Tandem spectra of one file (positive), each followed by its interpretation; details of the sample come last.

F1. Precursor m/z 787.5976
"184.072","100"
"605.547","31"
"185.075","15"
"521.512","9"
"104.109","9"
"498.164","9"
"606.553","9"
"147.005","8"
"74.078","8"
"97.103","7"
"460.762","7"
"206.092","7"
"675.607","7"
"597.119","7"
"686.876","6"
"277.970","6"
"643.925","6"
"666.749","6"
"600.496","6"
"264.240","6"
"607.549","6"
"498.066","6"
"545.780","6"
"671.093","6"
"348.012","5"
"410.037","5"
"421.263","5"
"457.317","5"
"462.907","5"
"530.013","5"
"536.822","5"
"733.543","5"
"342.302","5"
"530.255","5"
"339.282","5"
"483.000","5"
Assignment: Tentative composition C43H84N2O8P+. Retention 7.0 min.
Fragment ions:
- 206.092 C8H17NO3P+
- 733.543 C39H78N2O8P+

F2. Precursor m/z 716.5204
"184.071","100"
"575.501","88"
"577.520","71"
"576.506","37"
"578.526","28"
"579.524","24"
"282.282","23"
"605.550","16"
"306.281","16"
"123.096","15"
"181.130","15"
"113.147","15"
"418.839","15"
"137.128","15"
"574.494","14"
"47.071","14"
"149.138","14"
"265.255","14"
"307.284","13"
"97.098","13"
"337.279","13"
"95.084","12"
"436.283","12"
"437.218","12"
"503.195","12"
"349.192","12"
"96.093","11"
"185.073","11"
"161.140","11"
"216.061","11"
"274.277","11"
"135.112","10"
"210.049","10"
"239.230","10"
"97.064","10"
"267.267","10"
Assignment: Composition C39H75NO8P+; not identified further. Retention 8.5 min.

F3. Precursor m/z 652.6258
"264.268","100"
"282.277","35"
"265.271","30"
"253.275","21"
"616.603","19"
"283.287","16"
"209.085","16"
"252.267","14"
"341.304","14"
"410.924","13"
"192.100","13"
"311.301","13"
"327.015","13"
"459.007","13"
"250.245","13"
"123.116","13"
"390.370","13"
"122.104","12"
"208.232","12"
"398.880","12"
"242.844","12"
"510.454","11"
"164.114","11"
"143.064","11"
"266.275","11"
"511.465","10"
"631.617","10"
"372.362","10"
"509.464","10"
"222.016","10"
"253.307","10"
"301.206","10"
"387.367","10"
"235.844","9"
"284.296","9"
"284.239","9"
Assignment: Probably Cer 41:1;O3, C41H81NO4, as [M+H]+. (p = 0.74). Retention 9.0 min.
Fragment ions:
- 123.116 C9H15+
- 252.267 C17H34N+
- 264.268 C18H34N+
- 282.277 C18H36NO+
- 284.296 C18H38NO+
- 341.304 C21H41O3+
- 510.454 C31H60NO4+
- 616.603 C41H78NO2+

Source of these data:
Acquired on: maXis
Run type: blank
Data set: 3D WinCF Tubes
Keywords: cystic fibrosis
MassIVE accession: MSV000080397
